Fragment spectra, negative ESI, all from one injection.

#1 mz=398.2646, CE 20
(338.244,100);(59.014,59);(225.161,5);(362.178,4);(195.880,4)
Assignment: Precursor loses C2H4O2 to 338.244. Low-mass fragments fit 59.014 C2H3O2-. Ranked ion formulas (unconfirmed): C20H36N3O5- (score 0.21, explains 44%). tR 2.8 min.

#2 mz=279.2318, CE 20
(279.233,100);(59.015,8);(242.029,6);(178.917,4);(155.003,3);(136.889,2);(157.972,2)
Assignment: Tentative composition C18H31O2-. This scan alone may not settle the call. tR 2.8 min.

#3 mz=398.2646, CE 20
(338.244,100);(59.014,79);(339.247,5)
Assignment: Precursor loses C2H4O2 to 338.244. Low-mass fragments fit 59.014 C2H3O2-. Ranked ion formulas (unconfirmed): C20H36N3O5- (score 0.40, explains 49%). tR 2.8 min.

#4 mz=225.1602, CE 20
(83.050,100) <C5H7O- (C7H14N2O lost)>;(225.159,36) <C12H21N2O2- (precursor)>;(188.786,24);(119.999,19);(207.155,18);(82.066,17) <C5H8N- (C7H13NO2 lost)>;(41.999,10) <CNO- (C11H21NO lost)>;(125.072,10) <C6H9N2O- (C6H12O lost)>;(81.035,8) <C5H5O- (C7H16N2O lost)>
Assignment: C12H21N2O2-; most likely C12H22N2O2 as [M-H]-. No structure assigned. tR 2.9 min.

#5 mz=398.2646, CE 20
(338.244,100) <C18H32N3O3- (C2H4O2 lost)>;(59.014,52) <C2H3O2->;(275.054,8)
Assignment: Tentative composition C20H36N3O5-. tR 2.9 min.

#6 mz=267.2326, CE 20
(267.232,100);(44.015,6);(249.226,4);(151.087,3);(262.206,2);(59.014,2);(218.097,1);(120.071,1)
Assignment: Tentative composition C17H31O2-. tR 2.9 min.

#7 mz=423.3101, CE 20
(143.072,100) <C7H11O3->;(176.988,11);(279.232,6) <C18H31O2- (C7H12O3 lost)>;(85.009,6);(111.055,5);(258.986,5);(284.270,4);(291.285,4);(337.977,4);(83.025,4)
Assignment: Tentative composition C25H43O5-. tR 2.9 min.

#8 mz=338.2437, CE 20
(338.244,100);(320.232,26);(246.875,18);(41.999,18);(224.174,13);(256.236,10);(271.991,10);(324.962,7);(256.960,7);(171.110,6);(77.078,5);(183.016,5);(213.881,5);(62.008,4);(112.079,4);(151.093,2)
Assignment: Tentative composition C18H32N3O3-. This ion alone may not settle the call. tR 2.9 min.

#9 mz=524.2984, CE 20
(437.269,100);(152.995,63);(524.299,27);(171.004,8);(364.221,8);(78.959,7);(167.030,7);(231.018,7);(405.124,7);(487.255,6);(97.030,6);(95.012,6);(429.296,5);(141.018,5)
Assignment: Ion formula C24H47NO9P-; adduct and structure open. tR 2.9 min.

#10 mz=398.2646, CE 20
(338.245,100) <C18H32N3O3- (C2H4O2 lost)>;(59.014,58) <C2H3O2->;(54.992,5);(339.247,4);(140.037,4)
Assignment: Tentative composition C20H36N3O5-. tR 3.0 min.

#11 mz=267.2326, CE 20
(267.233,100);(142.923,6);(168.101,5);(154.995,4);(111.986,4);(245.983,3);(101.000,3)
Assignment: Tentative composition C17H31O2-. tR 3.0 min.

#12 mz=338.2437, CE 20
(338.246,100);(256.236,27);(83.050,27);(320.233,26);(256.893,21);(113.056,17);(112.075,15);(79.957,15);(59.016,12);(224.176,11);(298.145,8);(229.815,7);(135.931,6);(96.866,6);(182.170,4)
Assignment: Precursor loses H2O to 320.233. Low-mass fragments fit 83.050 C5H7O-. tR 3.0 min.

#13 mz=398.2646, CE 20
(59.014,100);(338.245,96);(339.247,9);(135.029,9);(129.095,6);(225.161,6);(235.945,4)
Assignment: Precursor loses C2H4O2 to 338.245. Low-mass fragments fit 59.014 C2H3O2-. Ranked ion formulas (unconfirmed): C20H36N3O5- (score 0.47, explains 49%). tR 3.0 min.

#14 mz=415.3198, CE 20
(99.009,100) <C4H3O3->;(59.013,92) <C2H3O2->;(415.319,32) <C27H43O3- (precursor)>;(397.310,26) <C27H41O2- (H2O lost)>;(171.101,15);(398.312,15);(398.992,14);(230.016,13);(293.180,13);(170.983,12);(88.946,11);(410.352,10);(216.747,9);(144.986,9);(232.107,9);(104.974,8);(302.018,8);(397.196,5)
Assignment: Tentative composition C27H43O3-. This scan alone may not settle the call. tR 3.0 min.

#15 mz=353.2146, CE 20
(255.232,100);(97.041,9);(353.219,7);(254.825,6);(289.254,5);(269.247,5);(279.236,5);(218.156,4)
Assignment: Ranked ion formulas (unconfirmed): C20H33O3S- (score 0.13, explains 35%). tR 3.1 min.

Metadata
Study organism: Mesocricetus auratus
Acquired on: Agilent 6545 QTOF
Sample: chromatography: Reversed phase; Agilent InfinityLab Poroshell 120 EC-C18 (100 x 3mm,2.7um); material: Brain
Title: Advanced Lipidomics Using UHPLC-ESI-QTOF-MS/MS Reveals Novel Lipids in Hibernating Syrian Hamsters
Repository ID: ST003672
